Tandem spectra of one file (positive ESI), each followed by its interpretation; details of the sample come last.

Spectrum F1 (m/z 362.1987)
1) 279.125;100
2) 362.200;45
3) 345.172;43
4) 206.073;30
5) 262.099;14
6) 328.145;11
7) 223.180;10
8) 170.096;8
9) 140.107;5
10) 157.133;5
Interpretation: Tentative formulas, best first: C20H29ClN3O+ 0.51; C17H32NO5S+ 0.10. If right, neutral C20H28ClN3O, [M+H]+. Under C20H29ClN3O+: fragment formulas: 345.172 C20H26ClN2O+, 279.125 C15H20ClN2O+, 262.099 C15H17ClNO+, 223.180 C13H23N2O+, 206.073 C12H13ClN+, 170.096 C12H12N+, 157.133 C8H17N2O+, 140.107 C8H14NO+. Losses from the precursor: NH3 to 345.172. Observed at 5.5 min.

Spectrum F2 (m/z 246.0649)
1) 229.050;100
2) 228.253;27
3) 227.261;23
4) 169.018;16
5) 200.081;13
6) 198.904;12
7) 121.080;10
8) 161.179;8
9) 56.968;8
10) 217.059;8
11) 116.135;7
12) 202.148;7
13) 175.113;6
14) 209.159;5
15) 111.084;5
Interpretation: Ion formula probably C12H14ClNNaO+. This ion alone may not settle the call. Observed at 5.7 min.

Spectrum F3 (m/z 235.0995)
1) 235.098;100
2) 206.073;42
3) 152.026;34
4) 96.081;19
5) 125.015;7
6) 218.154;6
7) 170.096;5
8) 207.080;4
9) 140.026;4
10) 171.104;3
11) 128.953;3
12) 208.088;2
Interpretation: Tentative formulas, best first: C13H16ClN2+ 0.51. If right, neutral C13H15ClN2, [M+H]+. Under C13H16ClN2+: fragment formulas: 208.088 C12H15ClN+, 206.073 C12H13ClN+, 170.096 C12H12N+, 152.026 C8H7ClN+, 140.026 C7H7ClN+, 125.015 C7H6Cl+, 96.081 C6H10N+. Observed at 5.4 min.

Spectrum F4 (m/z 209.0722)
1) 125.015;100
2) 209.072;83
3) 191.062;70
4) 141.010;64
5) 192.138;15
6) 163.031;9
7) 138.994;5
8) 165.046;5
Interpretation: Ion C12H14ClO+, likely [M+H]+ of C12H13ClO; structure open. Estimated probability 0.86. Observed at 5.2 min.
Possible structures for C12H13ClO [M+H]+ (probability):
- (2-chlorophenyl)-cyclopentylmethanone, O=C(c1ccccc1Cl)C1CCCC1 0.05
- 2-(2-chlorophenyl)cyclohexan-1-one, O=C1CCCCC1c1ccccc1Cl 0.03
- (4-chlorophenyl)-cyclopentylmethanone, O=C(c1ccc(Cl)cc1)C1CCCC1 0.03
- not listed 0.89
Peak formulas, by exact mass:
- 125.015 = C7H6Cl+ (loss of C5H8O)
- 138.994 = C7H4ClO+ (loss of C5H10)
- 141.010 = C7H6ClO+ (loss of C5H8)
- 163.031 = C10H8Cl+ (loss of C2H6O)
- 165.046 = C10H10Cl+ (loss of C2H4O)
- 191.062 = C12H12Cl+ (loss of H2O)
- 209.072 = C12H14ClO+ (precursor)

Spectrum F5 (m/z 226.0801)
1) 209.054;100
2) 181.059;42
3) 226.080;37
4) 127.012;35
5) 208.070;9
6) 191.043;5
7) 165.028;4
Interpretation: Losses from the precursor: NH3 to 209.054, CH3NO to 181.059. Observed at 5.6 min.

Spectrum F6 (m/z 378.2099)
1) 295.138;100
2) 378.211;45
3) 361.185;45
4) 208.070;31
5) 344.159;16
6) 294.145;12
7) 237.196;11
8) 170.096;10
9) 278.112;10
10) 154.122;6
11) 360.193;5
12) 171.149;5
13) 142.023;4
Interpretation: Losses from the precursor: NH3 to 361.185. By mass alone: 170.096 C12H12N+, 154.122 C9H16NO+. Observed at 5.9 min.

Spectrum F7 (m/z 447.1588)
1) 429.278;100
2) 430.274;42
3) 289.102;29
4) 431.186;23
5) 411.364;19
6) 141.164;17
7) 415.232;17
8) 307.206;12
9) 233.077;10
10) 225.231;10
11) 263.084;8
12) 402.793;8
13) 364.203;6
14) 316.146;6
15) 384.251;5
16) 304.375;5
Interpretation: Ion formula probably C24H29Cl2N2O2+. This ion alone may not settle the call. Observed at 5.7 min.

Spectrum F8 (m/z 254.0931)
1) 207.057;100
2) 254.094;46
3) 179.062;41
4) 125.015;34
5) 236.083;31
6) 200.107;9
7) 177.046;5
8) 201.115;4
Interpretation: Tentatively 2-(2-chlorophenyl)-2-[hydroxy(methyl)amino]cyclohexan-1-one, CN(O)C1(c2ccccc2Cl)CCCCC1=O (C13H16ClNO2, [M+H]+). Likely class: Benzene and substituted derivatives. Estimated probability 0.56. Observed at 6.1 min.
Possible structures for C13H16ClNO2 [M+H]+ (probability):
- 2-(2-chlorophenyl)-2-[hydroxy(methyl)amino]cyclohexan-1-one, CN(O)C1(c2ccccc2Cl)CCCCC1=O 0.56
- Cyclohexanone, 2-(2-chlorophenyl)-6-hydroxy-2-(methylamino), CNC1(c2ccccc2Cl)CCCC(O)C1=O 0.14
- not listed 0.30
Peak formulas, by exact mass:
- 125.015 = C7H6Cl+
- 177.046 = C11H10Cl+ (loss of C2H7NO2)
- 179.062 = C11H12Cl+ (loss of C2H5NO2)
- 200.107 = C13H14NO+ (loss of H3ClO)
- 207.057 = C12H12ClO+ (loss of CH5NO)
- 236.083 = C13H15ClNO+ (loss of H2O)
- 254.094 = C13H17ClNO2+ (precursor)

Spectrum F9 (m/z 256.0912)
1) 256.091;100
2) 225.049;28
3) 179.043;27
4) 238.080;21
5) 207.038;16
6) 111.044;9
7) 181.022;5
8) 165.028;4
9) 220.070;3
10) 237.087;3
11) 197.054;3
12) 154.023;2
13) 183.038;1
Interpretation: Ion formula probably C13H17ClNO2+. The selected precursor is its M+2 isotope peak. Observed at 5.3 min.

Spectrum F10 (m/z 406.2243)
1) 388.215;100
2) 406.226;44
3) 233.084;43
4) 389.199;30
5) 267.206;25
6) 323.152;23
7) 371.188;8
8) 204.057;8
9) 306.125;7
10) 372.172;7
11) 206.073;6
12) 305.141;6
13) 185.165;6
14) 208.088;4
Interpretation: Ion C22H33ClN3O2+, likely [M+H]+ of C22H32ClN3O2; structure open. Estimated probability 0.83. Observed at 5.1 min.
Peak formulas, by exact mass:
- 185.165 = C10H21N2O+
- 204.057 = C12H11ClN+
- 206.073 = C12H13ClN+
- 208.088 = C12H15ClN+
- 233.084 = C13H14ClN2+
- 267.206 = C15H27N2O2+
- 305.141 = C17H22ClN2O+
- 306.125 = C17H21ClNO2+
- 323.152 = C17H24ClN2O2+ (loss of C5H9N)
- 371.188 = C22H28ClN2O+ (loss of H2O + NH3)
- 388.215 = C22H31ClN3O+ (loss of H2O)
- 389.199 = C22H30ClN2O2+ (loss of NH3)
- 406.226 = C22H33ClN3O2+ (precursor)

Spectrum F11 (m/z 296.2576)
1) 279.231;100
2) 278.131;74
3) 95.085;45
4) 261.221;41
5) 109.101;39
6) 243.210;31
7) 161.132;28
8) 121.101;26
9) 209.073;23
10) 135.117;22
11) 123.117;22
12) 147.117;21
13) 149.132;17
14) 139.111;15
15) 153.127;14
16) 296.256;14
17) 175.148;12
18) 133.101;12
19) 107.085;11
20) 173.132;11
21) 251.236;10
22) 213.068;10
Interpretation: Tentatively the lipid FA 18:3 (C18H30O2, [M+NH4]+). Estimated probability 0.53. Observed at 5.7 min.
Peak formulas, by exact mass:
- 95.085 = C7H11+
- 107.085 = C8H11+
- 109.101 = C8H13+
- 121.101 = C9H13+
- 123.117 = C9H15+
- 133.101 = C10H13+
- 135.117 = C10H15+
- 139.111 = C9H15O+
- 147.117 = C11H15+
- 149.132 = C11H17+
- 153.127 = C10H17O+
- 161.132 = C12H17+
- 243.210 = C18H27+ (loss of 2 H2O + NH3)
- 251.236 = C17H31O+ (loss of CH3NO)
- 261.221 = C18H29O+ (loss of H2O + NH3)
- 279.231 = C18H31O2+ (loss of NH3)
- 296.256 = C18H34NO2+ (precursor)

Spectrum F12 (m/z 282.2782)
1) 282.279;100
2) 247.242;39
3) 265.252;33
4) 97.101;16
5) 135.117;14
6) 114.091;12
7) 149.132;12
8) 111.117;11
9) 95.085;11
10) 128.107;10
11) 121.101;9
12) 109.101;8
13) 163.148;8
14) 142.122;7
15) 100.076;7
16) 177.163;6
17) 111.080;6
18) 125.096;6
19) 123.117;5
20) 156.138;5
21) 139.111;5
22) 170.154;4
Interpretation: Tentatively the lipid FA 18:1 amide (C18H35NO, [M+H]+). Estimated probability 0.50. Observed at 5.4 min.
Peak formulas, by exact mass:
- 95.085 = C7H11+
- 97.101 = C7H13+
- 100.076 = C5H10NO+
- 109.101 = C8H13+
- 111.080 = C7H11O+
- 111.117 = C8H15+
- 114.091 = C6H12NO+
- 121.101 = C9H13+
- 123.117 = C9H15+
- 125.096 = C8H13O+
- 128.107 = C7H14NO+
- 135.117 = C10H15+
- 139.111 = C9H15O+
- 142.122 = C8H16NO+
- 149.132 = C11H17+
- 156.138 = C9H18NO+
- 170.154 = C10H20NO+
- 247.242 = C18H31+ (loss of H2O + NH3)
- 265.252 = C18H33O+ (loss of NH3)
- 282.279 = C18H36NO+ (precursor)

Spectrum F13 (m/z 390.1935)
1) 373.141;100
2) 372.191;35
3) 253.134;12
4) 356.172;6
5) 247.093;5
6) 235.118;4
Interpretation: Ion formula C21H29ClN3O2+; adduct and structure open. A better scan would help confirm this. Some main peaks are unassigned, so the spectrum may be mixed. Observed at 5.8 min.

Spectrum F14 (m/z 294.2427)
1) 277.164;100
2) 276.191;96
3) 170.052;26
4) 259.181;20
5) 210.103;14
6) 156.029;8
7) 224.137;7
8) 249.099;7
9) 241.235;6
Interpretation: Ion formula C18H32NO2+; adduct and structure open. A better scan would help confirm this. Some main peaks are unassigned, so the spectrum may be mixed. Observed at 5.3 min.

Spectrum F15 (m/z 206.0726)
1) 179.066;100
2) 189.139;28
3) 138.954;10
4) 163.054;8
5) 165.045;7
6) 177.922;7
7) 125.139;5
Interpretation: Ion formula C12H13ClN+; adduct and structure open. A better scan would help confirm this. Some main peaks are unassigned, so the spectrum may be mixed. Observed at 5.6 min.

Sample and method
Species: Mus musculus
MS platform: LTQ Orbitrap Velos
Sample metadata: method: LC-MS/MS lipidomics, positive mode, C18 150 mm; extract: MPLEx chloroform/methanol, lipid phase; material: brain cortex; time: 4 days; treatment: West Nile virus E218A mutant; strain: C57BL/6J
Project: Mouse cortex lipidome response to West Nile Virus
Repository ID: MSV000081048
